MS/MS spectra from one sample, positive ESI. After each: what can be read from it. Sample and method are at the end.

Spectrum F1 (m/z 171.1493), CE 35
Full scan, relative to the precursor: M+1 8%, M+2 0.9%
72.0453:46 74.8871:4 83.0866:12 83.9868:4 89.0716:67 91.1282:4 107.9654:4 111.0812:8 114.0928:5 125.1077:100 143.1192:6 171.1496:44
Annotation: Likely formula C9H18N2O ([M+H]+, ion C9H19N2O+). (p = 0.84). Eluted at 22.8 min.
Assigned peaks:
- 72.0453: C3H6NO+
- 83.0866: C6H11+
- 89.0716: C3H9N2O+
- 111.0812: C7H11O+
- 114.0928: C6H12NO+
- 125.1077: C7H13N2+
- 143.1192: C7H15N2O+
- 171.1496: C9H19N2O+ precursor

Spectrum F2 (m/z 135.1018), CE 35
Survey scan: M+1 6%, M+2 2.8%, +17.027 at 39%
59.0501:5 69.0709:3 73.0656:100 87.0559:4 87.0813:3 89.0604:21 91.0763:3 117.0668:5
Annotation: [M+H]+ of C6H14O3; a weak lead is 2-(2-Ethoxyethoxy)ethanol, CCOCCOCCO or something close to it. Likely class: Organooxygen compounds. (p = 0.52). Eluted at 22.8 min.
Candidates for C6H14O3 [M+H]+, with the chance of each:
- 2-(2-Ethoxyethoxy)ethanol, CCOCCOCCO: 0.47
- none of these: 0.53
Assigned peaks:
- 59.0501: C3H7O+
- 73.0656: C4H9O+
- 89.0604: C4H9O2+

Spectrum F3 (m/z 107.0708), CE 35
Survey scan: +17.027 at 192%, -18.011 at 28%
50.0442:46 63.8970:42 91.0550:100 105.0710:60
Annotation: Tentative composition C4H11O3+. Much of the strong signal is not assigned to this ion. Eluted at 23.0 min.

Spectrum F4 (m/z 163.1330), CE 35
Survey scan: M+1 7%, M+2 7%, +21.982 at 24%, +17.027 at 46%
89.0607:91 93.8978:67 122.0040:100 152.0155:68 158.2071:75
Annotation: Tentative composition C8H19O3+. Much of the strong signal is not assigned to this ion. Eluted at 22.5 min.

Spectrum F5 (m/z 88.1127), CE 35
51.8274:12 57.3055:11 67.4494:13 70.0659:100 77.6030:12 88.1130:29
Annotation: Tentative composition C5H14N+. A better scan would help confirm this. The spectrum may be mixed. Eluted at 22.9 min.

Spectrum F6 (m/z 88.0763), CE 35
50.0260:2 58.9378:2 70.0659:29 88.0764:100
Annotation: Likely formula C4H9NO ([M+H]+, ion C4H10NO+). (p = 0.78) The spectrum may be mixed. Eluted at 22.2 min.
Candidates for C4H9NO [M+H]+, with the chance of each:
- 2-(1-Aziridinyl)ethanol, OCCN1CC1: 0.28
- (1-methylaziridin-2-yl)methanol, CN1CC1CO: 0.07
- 1-(methylamino)prop-2-en-1-ol, C=CC(O)NC: 0.05
- none of these: 0.60
Assigned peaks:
- 70.0659: C4H8N+
- 88.0764: C4H10NO+ precursor

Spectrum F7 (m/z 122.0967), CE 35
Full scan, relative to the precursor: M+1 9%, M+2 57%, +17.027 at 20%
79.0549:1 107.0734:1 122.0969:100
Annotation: Tentative composition C8H12N+. Possibly formed in the source. (p = 0.72). Eluted at 22.4 min.
Assigned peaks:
- 79.0549: C6H7+
- 122.0969: C8H12N+ precursor

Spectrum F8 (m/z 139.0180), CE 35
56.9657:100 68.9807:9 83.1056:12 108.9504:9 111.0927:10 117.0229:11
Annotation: Reads as inorganic or metal-containing ion. (p = 0.65) The spectrum may be mixed. Eluted at 22.7 min.

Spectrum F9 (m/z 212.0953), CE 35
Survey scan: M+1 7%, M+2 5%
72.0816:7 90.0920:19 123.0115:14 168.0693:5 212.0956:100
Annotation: Composition C7H18NO4S+; not identified further. Likely class: Organic sulfonic acids and derivatives. (p = 1.00). Eluted at 22.3 min.
Candidates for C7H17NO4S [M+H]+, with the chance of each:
- C[N+](C)(CCO)CCCS(=O)(=O)[O-]: 0.30
- none of these: 0.70
Assigned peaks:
- 72.0816: C4H10N+
- 90.0920: C4H12NO+
- 123.0115: C3H7O3S+
- 168.0693: C5H14NO3S+
- 212.0956: C7H18NO4S+ precursor

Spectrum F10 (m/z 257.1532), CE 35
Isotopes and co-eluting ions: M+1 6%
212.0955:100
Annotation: Tentative composition C12H21N2O4+. This ion alone may not settle the call. Much of the strong signal is not assigned to this ion. Eluted at 22.7 min.

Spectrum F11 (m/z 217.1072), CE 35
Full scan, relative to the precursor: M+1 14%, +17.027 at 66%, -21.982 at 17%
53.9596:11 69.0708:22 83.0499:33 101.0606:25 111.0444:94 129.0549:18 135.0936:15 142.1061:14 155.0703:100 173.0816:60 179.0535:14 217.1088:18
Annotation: Likely formula C10H16O5 ([M+H]+, ion C10H17O5+). A better scan would help confirm this. (p = 0.76). Eluted at 22.5 min.
Candidates, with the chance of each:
- Lactone G (AA-DEG), O=C1CCCCC(=O)OCCOCCO1 as [M+H]+: 0.30
- bis(2-hydroxyethyl) hexanedioate, O=C(CCCCC(=O)OCCO)OCCO as [M+H-H2O]+: 0.12
- none of these: 0.58
Assigned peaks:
- 69.0708: C5H9+
- 83.0499: C5H7O+
- 101.0606: C5H9O2+
- 111.0444: C6H7O2+
- 129.0549: C6H9O3+
- 155.0703: C8H11O3+
- 173.0816: C8H13O4+
- 217.1088: C10H17O5+ precursor

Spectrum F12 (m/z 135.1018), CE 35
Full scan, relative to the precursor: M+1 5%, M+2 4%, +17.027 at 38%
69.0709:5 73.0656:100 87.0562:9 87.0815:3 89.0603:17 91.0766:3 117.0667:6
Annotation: Likely 2-(2-Ethoxyethoxy)ethanol, CCOCCOCCO (C6H14O3, [M+H]+). Likely class: Organooxygen compounds. (p = 0.82). Eluted at 22.1 min.
Candidates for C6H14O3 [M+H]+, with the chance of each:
- 2-(2-Ethoxyethoxy)ethanol, CCOCCOCCO: 0.82
- none of these: 0.18
Assigned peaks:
- 69.0709: C5H9+
- 73.0656: C4H9O+ (*CCOCC)
- 89.0603: C4H9O2+

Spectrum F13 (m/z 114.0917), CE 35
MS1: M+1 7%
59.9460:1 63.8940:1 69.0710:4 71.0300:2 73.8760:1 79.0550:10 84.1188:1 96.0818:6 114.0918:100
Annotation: Likely formula C6H11NO ([M+H]+, ion C6H12NO+). (p = 0.85). Eluted at 22.7 min.
Candidates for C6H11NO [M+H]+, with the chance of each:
- Caprolactam, OC1=NCCCCC1: 0.34
- none of these: 0.66
Assigned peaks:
- 69.0710: C5H9+
- 79.0550: C6H7+
- 96.0818: C6H10N+
- 114.0918: C6H12NO+ precursor

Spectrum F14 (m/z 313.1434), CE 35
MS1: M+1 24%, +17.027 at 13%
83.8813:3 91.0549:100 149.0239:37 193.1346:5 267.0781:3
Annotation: [M+H]+ of C19H20O4; probably Benzyl butyl phthalate, CCCCOC(=O)c1ccccc1C(=O)OCc1ccccc1 or a near isomer. Likely class: Benzene and substituted derivatives. (p = 0.86). Eluted at 22.5 min.
Candidates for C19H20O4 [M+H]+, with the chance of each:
- Benzyl butyl phthalate, CCCCOC(=O)c1ccccc1C(=O)OCc1ccccc1: 0.86
- none of these: 0.14
Assigned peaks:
- 91.0549: C7H7+
- 149.0239: C8H5O3+

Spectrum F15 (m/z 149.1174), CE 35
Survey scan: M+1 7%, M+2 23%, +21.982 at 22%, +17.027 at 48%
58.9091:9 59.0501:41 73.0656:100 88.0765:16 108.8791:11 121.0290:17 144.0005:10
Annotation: Tentative composition C7H17O3+. This spectrum alone may not be enough to confirm it. (p = 0.83). Eluted at 22.6 min.
Candidates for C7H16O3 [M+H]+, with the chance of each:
- 1-(1-methoxypropan-2-yloxy)propan-2-ol, COCC(C)OCC(C)O: 0.15
- none of these: 0.85
Assigned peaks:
- 59.0501: C3H7O+
- 73.0656: C4H9O+

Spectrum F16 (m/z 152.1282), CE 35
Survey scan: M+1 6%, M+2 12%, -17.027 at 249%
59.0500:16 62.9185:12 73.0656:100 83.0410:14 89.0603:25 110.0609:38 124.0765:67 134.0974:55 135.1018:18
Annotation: [M+NH4]+ of C6H14O3; a weak lead is 2-(2-Ethoxyethoxy)ethanol, CCOCCOCCO or something close to it. Eluted at 22.6 min.

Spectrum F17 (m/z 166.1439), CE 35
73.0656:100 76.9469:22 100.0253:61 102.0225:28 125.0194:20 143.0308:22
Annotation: Likely formula C7H16O3 ([M+NH4]+, ion C7H20NO3+). Much of the strong signal is not assigned to this ion. The spectrum may be mixed. Eluted at 22.1 min.

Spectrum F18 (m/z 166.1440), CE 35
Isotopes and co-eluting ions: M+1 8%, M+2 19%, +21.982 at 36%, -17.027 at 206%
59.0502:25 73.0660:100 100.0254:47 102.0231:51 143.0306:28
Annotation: Likely formula C7H16O3 ([M+NH4]+, ion C7H20NO3+). Eluted at 22.6 min.

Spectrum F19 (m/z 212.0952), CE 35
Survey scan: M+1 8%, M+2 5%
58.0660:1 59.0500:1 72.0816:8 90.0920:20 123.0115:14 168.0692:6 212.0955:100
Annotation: Composition C7H18NO4S+; not identified further. Likely class: Organic sulfonic acids and derivatives. (p = 1.00). Eluted at 22.6 min.
Candidates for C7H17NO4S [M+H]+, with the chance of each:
- C[N+](C)(CCO)CCCS(=O)(=O)[O-]: 0.30
- none of these: 0.70
Assigned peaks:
- 58.0660: C3H8N+
- 59.0500: C3H7O+
- 72.0816: C4H10N+
- 90.0920: C4H12NO+
- 123.0115: C3H7O3S+
- 168.0692: C5H14NO3S+
- 212.0955: C7H18NO4S+ precursor

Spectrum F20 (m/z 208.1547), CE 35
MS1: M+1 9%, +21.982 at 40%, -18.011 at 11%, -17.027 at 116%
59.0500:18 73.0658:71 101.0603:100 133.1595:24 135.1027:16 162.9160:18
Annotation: Tentative composition C9H22NO4+. (p = 0.65). Eluted at 22.2 min.
Assigned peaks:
- 59.0500: C3H7O+
- 73.0658: C4H9O+
- 101.0603: C5H9O2+
- 135.1027: C6H15O3+

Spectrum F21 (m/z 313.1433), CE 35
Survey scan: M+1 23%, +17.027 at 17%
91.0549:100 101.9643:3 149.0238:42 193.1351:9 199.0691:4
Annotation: [M+H]+ of C19H20O4; probably Benzyl butyl phthalate, CCCCOC(=O)c1ccccc1C(=O)OCc1ccccc1 or a near isomer. Likely class: Benzene and substituted derivatives. (p = 0.86). Eluted at 22.1 min.
Candidates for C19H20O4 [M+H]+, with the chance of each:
- Benzyl butyl phthalate, CCCCOC(=O)c1ccccc1C(=O)OCc1ccccc1: 0.86
- none of these: 0.14
Assigned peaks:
- 91.0549: C7H7+
- 149.0238: C8H5O3+

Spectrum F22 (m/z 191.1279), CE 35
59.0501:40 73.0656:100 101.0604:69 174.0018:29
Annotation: Likely formula C9H18O4 ([M+H]+, ion C9H19O4+). (p = 0.89) The spectrum may be mixed. Eluted at 22.6 min.
Assigned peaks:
- 59.0501: C3H7O+
- 73.0656: C4H9O+
- 101.0604: C5H9O2+

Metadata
Source: Mus musculus
Instrument: Thermo Q Exactive Orbitrap
Preparation in this study: Cells rinsed in ice-cold ammonium acetate, extracted with 80% methanol, dried, resuspended in water/acetonitrile; ZIC-pHILIC HILIC column, Q-Exactive, polarity switching, MS1 resolution 70,000.
Material: primary NK cells from spleen
Treatment: IL-2 and IL-15 stimulation
Project: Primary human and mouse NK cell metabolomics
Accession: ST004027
